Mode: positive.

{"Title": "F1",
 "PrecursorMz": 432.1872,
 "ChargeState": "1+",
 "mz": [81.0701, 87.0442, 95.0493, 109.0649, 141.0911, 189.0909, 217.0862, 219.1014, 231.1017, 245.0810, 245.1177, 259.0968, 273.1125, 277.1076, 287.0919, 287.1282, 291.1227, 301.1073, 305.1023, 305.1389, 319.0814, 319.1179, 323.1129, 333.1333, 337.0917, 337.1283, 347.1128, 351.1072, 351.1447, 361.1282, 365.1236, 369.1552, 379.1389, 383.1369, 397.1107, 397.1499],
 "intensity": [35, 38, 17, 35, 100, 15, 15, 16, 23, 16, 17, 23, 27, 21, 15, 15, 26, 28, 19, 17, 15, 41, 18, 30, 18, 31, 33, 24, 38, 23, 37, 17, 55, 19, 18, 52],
 "annotation": ["C6H9+", "C4H7O2+", "C6H7O+", "C7H9O+", "C8H13O2+", "C12H13O2+", "C13H13O3+", "C13H15O3+", "C14H15O3+", "", "", "", "C16H17O4+", "", "C16H15O5+", "C17H19O4+", "C16H19O5+", "C17H17O5+", "C16H17O6+", "C17H21O5+", "C16H15O7+", "C17H19O6+", "C16H19O7+", "C18H21O6+ loss of CH9NO4", "C16H17O8+ loss of C3H13NO2", "C17H21O7+ loss of C2H9NO3", "C18H19O7+ loss of CH11NO3", "C17H19O8+ loss of C2H11NO2", "C18H23O7+ loss of CH7NO3", "C19H21O7+ loss of H9NO3", "C18H21O8+ loss of CH9NO2", "C18H25O8+ loss of CH5NO2", "C19H23O8+ loss of 2 H2O + NH3", "", "", "C19H25O9+ loss of H2O + NH3"]}
-> Tentative composition C19H30NO10+. Elutes at 4.6 min.

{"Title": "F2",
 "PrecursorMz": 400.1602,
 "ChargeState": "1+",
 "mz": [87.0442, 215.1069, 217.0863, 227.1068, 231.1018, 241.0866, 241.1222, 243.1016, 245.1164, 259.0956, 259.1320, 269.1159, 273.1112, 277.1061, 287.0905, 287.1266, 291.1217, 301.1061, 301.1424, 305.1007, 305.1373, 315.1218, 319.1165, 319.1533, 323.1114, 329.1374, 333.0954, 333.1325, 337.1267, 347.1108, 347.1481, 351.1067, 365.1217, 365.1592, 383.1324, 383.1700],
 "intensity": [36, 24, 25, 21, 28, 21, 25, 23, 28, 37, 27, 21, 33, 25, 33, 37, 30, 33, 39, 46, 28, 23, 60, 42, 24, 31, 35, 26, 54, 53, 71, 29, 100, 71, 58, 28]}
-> Composition C18H26NO9+; not identified further. This scan alone may not settle the call. Elutes at 4.7 min.

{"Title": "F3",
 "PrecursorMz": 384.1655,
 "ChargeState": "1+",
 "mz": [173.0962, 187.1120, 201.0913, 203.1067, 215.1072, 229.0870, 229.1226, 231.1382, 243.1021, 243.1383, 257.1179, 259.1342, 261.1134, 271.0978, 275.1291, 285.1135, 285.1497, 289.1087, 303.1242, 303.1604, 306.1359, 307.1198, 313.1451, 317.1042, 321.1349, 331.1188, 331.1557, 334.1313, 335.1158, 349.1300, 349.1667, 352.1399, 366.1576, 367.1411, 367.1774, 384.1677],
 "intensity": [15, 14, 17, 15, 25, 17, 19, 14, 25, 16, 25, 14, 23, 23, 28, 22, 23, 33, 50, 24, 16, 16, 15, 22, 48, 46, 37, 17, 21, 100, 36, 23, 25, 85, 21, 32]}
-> Composition C18H26NO8+; not identified further. Elutes at 4.7 min.

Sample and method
Instrument: Q Exactive
Study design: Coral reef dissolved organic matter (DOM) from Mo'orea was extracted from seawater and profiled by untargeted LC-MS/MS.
Run details: run type: standard; method: Q Exactive LC-MS/MS, PPL extract
Title: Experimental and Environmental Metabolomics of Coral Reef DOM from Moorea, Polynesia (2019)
